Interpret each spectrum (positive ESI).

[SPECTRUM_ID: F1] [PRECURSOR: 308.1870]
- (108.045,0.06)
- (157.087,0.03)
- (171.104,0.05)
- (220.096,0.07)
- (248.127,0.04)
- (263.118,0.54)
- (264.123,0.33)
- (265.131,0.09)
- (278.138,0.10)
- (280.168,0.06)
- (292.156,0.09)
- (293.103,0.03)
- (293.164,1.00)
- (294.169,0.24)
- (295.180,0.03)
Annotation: Ion formula probably C17H26NO4+. This scan alone may not settle the call. Eluted at 320 s.

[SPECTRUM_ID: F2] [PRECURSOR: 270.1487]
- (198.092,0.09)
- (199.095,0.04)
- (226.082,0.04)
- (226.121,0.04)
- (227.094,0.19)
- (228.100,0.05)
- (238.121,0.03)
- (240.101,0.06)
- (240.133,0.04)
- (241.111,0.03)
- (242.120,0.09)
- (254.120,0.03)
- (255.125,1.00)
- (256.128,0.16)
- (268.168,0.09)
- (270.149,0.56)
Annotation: Likely formula C17H19NO2 ([M+H]+, ion C17H20NO2+). Confidence 0.84. Eluted at 323 s.
Peak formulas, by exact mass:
- 198.092 C13H12NO+ loss of C4H8O
- 226.121 C15H16NO+ loss of C2H4O
- 240.101 C15H14NO2+ loss of C2H6
- 270.149 precursor

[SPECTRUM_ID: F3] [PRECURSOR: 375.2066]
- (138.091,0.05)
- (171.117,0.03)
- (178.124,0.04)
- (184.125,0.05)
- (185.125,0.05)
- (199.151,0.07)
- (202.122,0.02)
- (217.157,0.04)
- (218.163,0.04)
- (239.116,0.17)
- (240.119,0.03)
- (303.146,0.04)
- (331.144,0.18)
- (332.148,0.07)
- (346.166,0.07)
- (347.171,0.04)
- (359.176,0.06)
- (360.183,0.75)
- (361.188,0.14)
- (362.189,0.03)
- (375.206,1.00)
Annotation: Likely formula C24H26N2O2 ([M+H]+, ion C24H27N2O2+). Confidence 0.89. Eluted at 329 s.
Peak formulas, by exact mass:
- 138.091 C8H12NO+
- 217.157 C15H21O+
- 239.116 C15H15N2O+
- 303.146 C20H19N2O+ loss of C4H8O
- 331.144 C21H19N2O2+ loss of C3H8
- 347.171 C22H23N2O2+ loss of C2H4
- 359.176 C23H23N2O2+ loss of CH4
- 375.206 precursor

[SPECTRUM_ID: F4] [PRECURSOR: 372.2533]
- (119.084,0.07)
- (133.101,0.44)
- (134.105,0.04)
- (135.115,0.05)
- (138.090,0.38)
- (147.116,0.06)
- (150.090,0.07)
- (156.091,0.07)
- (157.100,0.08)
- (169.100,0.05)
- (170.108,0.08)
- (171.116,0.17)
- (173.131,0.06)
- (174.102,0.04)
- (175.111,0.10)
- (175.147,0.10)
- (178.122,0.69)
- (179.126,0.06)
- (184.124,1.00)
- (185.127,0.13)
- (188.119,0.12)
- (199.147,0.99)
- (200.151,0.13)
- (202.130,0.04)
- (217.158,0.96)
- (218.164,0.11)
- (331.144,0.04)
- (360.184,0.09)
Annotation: Ion formula probably C23H34NO3+. Confidence 0.51. Eluted at 331 s.
Peak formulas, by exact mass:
- 119.084 C9H11+
- 133.101 C10H13+
- 135.115 C10H15+
- 138.090 C8H12NO+
- 147.116 C11H15+
- 150.090 C9H12NO+
- 157.100 C12H13+
- 169.100 C13H13+
- 171.116 C13H15+
- 173.131 C13H17+
- 175.111 C12H15O+
- 175.147 C13H19+
- 178.122 C11H16NO+
- 199.147 C15H19+
- 217.158 C15H21O+

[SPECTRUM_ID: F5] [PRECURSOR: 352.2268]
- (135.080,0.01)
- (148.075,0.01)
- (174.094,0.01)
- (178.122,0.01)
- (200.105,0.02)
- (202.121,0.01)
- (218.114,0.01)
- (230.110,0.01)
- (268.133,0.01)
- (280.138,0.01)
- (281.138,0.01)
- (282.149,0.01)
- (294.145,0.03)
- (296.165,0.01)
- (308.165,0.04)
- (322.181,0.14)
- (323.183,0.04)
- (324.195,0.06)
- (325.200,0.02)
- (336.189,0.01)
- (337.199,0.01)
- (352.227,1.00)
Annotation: Ion formula probably C23H30NO2+. Confidence 0.81. Eluted at 334 s.
Peak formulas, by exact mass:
- 135.080 C9H11O+
- 148.075 C9H10NO+
- 178.122 C11H16NO+
- 200.105 C13H14NO+
- 268.133 C17H18NO2+ loss of C6H12
- 282.149 C18H20NO2+ loss of C5H10
- 294.145 C19H20NO2+ loss of C4H10
- 296.165 C19H22NO2+ loss of C4H8
- 308.165 C20H22NO2+ loss of C3H8
- 322.181 C21H24NO2+ loss of C2H6
- 324.195 C21H26NO2+ loss of C2H4
- 352.227 precursor

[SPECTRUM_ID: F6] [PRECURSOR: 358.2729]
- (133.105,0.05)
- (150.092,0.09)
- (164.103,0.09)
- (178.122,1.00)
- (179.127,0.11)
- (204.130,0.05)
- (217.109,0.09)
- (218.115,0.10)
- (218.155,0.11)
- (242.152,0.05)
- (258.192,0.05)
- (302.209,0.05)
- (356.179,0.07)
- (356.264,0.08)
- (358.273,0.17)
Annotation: Candidate ion formulas, none certain: C23H36NO2+ 0.71. The first would be C23H35NO2 as [M+H]+. Assuming C23H36NO2+: peaks explained: 302.209 C19H28NO2+, 242.152 C16H20NO+, 218.155 C14H20NO+, 218.115 C13H16NO2+, 178.122 C11H16NO+, 150.092 C9H12NO+. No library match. Eluted at 334 s.

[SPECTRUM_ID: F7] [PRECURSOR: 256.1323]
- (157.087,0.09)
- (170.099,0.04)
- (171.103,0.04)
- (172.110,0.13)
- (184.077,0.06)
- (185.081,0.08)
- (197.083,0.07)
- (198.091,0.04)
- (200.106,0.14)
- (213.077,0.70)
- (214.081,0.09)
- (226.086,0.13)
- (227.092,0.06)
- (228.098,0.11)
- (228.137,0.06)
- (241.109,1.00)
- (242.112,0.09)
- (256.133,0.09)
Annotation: Likely formula C16H17NO2 ([M+H]+, ion C16H18NO2+). Confidence 0.77. Eluted at 338 s.
Peak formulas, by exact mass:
- 172.110 C12H14N+ loss of C4H4O2
- 198.091 C13H12NO+ loss of C3H6O
- 200.106 C13H14NO+ loss of C3H4O
- 226.086 C14H12NO2+ loss of C2H6
- 228.137 C15H18NO+ loss of CO
- 256.133 precursor
Chance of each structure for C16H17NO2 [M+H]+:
- Coumarin 102, Cc1cc(=O)oc2c3c4c(cc12)CCCN4CCC3: 0.44
- CNc1ccc(-c2cc3c(cc2C)OCCO3)cc1: 0.03
- not listed: 0.53

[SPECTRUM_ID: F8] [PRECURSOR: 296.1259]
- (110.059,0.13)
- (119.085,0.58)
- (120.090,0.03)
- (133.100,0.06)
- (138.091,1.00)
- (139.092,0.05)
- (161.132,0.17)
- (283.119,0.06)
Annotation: Likely formula C16H19NO3 ([M+Na]+, ion C16H19NNaO3+). Another ion of the same compound would help confirm this. Confidence 0.87. Eluted at 339 s.
Peak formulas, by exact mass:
- 119.085 C9H11+
- 133.100 C10H13+
- 138.091 C8H12NO+
- 161.132 C12H17+

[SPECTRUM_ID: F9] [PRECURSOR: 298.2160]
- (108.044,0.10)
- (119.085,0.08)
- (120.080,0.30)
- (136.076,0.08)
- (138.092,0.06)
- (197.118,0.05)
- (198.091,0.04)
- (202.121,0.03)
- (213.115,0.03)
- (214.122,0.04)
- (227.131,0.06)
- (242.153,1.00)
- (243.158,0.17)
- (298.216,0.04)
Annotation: Likely formula C20H27NO ([M+H]+, ion C20H28NO+). Confidence 0.87. Eluted at 342 s.
Peak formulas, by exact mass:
- 108.044 C6H6NO+
- 119.085 C9H11+
- 120.080 C8H10N+
- 136.076 C8H10NO+
- 138.092 C8H12NO+
- 242.153 C16H20NO+ loss of C4H8
- 298.216 precursor

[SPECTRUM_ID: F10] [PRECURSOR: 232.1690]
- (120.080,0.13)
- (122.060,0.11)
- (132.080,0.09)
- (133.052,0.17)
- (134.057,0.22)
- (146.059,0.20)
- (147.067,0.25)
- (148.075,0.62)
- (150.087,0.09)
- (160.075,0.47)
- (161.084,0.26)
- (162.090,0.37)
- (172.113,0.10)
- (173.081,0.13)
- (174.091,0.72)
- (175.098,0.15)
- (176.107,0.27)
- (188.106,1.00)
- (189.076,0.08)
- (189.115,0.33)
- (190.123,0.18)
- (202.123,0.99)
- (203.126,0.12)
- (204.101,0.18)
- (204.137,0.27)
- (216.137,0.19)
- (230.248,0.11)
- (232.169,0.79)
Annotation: Likely formula C15H21NO ([M+H]+, ion C15H22NO+). Confidence 0.82. Eluted at 346 s.
Peak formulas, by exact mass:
- 120.080 C8H10N+
- 122.060 C7H8NO+
- 132.080 C9H10N+
- 146.059 C9H8NO+ loss of C6H14
- 148.075 C9H10NO+ loss of C6H12
- 160.075 C10H10NO+ loss of C5H12
- 162.090 C10H12NO+ loss of C5H10
- 174.091 C11H12NO+ loss of C4H10
- 176.107 C11H14NO+ loss of C4H8
- 188.106 C12H14NO+ loss of C3H8
- 190.123 C12H16NO+ loss of C3H6
- 204.137 C13H18NO+ loss of C2H4
- 216.137 C14H18NO+ loss of CH4
- 232.169 precursor

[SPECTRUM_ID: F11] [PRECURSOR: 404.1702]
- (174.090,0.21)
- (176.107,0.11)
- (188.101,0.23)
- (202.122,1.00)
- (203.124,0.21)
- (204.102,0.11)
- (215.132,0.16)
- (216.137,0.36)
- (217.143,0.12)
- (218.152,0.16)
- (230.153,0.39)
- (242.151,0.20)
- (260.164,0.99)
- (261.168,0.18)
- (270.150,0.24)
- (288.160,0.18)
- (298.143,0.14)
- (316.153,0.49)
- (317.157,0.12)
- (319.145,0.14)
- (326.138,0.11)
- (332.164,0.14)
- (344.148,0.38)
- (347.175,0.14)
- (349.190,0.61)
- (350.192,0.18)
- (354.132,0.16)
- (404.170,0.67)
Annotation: Likely formula C21H25NO7 ([M+H]+, ion C21H26NO7+). Confidence 0.76. Eluted at 349 s.
Peak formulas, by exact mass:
- 174.090 C11H12NO+
- 176.107 C11H14NO+
- 204.102 C12H14NO2+
- 216.137 C14H18NO+
- 218.152 C14H20NO+
- 230.153 C15H20NO+
- 260.164 C16H22NO2+
- 270.150 C17H20NO2+
- 288.160 C17H22NO3+
- 298.143 C18H20NO3+
- 316.153 C18H22NO4+ loss of C3H4O3
- 326.138 C19H20NO4+ loss of C2H6O3
- 344.148 C19H22NO5+ loss of C2H4O2
- 354.132 C20H20NO5+ loss of CH6O2
- 404.170 precursor

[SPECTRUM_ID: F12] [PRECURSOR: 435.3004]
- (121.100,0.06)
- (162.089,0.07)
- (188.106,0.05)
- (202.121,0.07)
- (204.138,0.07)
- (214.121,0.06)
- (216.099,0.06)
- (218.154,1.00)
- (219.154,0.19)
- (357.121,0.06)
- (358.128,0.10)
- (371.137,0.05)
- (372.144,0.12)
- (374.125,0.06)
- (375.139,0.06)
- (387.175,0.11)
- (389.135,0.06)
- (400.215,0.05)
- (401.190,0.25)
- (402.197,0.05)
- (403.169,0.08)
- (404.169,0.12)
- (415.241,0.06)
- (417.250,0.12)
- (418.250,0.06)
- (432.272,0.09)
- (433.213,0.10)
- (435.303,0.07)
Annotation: Ion formula probably C28H39N2O2+. Confidence 0.57. Eluted at 350 s.
Peak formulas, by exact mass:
- 121.100 C9H13+
- 188.106 C12H14NO+
- 204.138 C13H18NO+
- 214.121 C14H16NO+
- 216.099 C13H14NO2+
- 218.154 C14H20NO+
- 435.303 precursor

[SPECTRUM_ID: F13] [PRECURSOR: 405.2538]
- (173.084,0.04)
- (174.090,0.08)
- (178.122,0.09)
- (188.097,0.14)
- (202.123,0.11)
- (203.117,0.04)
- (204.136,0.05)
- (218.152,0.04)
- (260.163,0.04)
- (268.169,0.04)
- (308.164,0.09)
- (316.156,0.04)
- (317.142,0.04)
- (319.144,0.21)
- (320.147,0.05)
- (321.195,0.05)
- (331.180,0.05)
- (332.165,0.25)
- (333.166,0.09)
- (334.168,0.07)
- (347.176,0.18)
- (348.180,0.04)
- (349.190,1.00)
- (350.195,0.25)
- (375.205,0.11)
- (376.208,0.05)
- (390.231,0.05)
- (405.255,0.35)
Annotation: Losses from the precursor: C4H8 to 349.190. Candidate ion formulas, none certain: C26H33N2O2+ 0.50. The first would be C26H32N2O2 as [M+H]+. Assuming C26H33N2O2+: fragments: 375.205 C24H27N2O2+, 349.190 C22H25N2O2+, 347.176 C22H23N2O2+, 332.165 C22H22NO2+, 331.180 C22H23N2O+, 321.195 C21H25N2O+, 319.144 C20H19N2O2+, 308.164 C20H22NO2+, 268.169 C18H22NO+, 260.163 C16H22NO2+, 204.136 C13H18NO+, 203.117 C12H15N2O+, 178.122 C11H16NO+, 174.090 C11H12NO+. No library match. Eluted at 350 s.

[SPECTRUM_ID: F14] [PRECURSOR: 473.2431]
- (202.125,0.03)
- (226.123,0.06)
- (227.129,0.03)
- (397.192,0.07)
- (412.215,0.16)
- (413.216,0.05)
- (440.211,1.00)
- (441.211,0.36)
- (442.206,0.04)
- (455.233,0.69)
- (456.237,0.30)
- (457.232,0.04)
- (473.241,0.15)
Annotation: Losses from the precursor: H2O to 455.233. Candidate ion formulas, none certain: C21H37N4O6S+ 0.10. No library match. Eluted at 354 s.

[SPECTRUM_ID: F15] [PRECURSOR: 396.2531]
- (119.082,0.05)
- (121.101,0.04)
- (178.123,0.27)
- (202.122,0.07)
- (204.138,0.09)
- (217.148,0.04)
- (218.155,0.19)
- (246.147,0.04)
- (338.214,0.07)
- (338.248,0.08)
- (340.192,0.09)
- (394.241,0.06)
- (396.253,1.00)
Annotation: Ion formula probably C25H34NO3+. Confidence 0.61. Eluted at 356 s.
Peak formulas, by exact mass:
- 121.101 C9H13+
- 178.123 C11H16NO+
- 204.138 C13H18NO+
- 246.147 C15H20NO2+
- 338.248 C23H32NO+ loss of C2H2O2
- 340.192 C21H26NO3+ loss of C4H8
- 396.253 precursor

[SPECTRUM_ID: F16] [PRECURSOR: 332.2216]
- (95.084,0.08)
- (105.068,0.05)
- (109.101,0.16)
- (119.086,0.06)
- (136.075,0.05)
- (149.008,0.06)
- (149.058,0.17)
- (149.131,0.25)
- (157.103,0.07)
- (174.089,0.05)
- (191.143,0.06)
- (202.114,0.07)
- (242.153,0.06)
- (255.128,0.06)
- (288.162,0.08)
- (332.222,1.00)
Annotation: Ion formula probably C20H30NO3+. Confidence 0.76. Eluted at 359 s.
Peak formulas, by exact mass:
- 95.084 C7H11+
- 105.068 C8H9+
- 109.101 C8H13+
- 119.086 C9H11+
- 136.075 C8H10NO+
- 149.058 C9H9O2+
- 149.131 C11H17+
- 191.143 C13H19O+
- 242.153 C16H20NO+ loss of C4H10O2
- 332.222 precursor

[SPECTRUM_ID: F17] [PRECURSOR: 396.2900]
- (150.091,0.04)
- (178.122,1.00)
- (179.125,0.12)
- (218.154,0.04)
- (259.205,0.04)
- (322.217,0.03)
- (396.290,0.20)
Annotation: Likely formula C26H37NO2 ([M+H]+, ion C26H38NO2+). Confidence 0.86. Eluted at 360 s.
Peak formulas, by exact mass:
- 178.122 C11H16NO+
- 396.290 precursor

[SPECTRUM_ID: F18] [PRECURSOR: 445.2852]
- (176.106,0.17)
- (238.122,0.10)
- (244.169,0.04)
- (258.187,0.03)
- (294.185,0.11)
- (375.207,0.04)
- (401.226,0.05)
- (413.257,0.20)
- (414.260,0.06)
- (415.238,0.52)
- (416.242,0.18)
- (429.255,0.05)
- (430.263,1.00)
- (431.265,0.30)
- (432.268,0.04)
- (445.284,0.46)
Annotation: Ion formula probably C29H37N2O2+. Confidence 0.51. Eluted at 364 s.
Peak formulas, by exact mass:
- 176.106 C11H14NO+
- 238.122 C16H16NO+
- 294.185 C20H24NO+
- 413.257 C28H33N2O+ loss of CH4O
- 415.238 C27H31N2O2+ loss of C2H6
- 429.255 C28H33N2O2+ loss of CH4
- 445.284 precursor

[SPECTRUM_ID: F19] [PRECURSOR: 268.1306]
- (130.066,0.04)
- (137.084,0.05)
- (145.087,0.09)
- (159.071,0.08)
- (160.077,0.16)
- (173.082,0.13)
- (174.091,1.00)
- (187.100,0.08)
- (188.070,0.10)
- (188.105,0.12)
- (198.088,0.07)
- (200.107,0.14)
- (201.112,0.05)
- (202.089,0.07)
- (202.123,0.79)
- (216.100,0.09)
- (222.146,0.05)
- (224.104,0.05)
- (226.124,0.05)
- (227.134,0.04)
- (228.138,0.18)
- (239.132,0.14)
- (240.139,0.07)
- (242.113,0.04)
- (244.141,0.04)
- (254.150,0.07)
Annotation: Likely formula C15H19NO2 ([M+Na]+, ion C15H19NNaO2+). Another ion of the same compound would help confirm this. Confidence 0.76. Eluted at 366 s.
Peak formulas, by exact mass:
- 174.091 C11H12NO+ loss of C4H7NaO
- 188.070 C11H10NO2+ loss of C4H9Na
- 198.088 C11H13NNaO+ loss of C4H6O
- 200.107 C13H14NO+ loss of C2H5NaO
- 228.138 C15H18NO+ loss of HNaO
- 242.113 C13H17NNaO2+ loss of C2H2

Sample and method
Source given for the study: food metagenome
MS platform: maXis
Study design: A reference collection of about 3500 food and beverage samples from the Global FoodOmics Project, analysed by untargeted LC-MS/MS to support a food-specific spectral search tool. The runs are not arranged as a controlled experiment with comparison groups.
This injection: material: food and beverage; extract: ethanol; method: C18 RP-UHPLC, Bruker maXis Impact Q-TOF, positive mode LC-MS/MS
Project: Global Foodomics dataset 3500
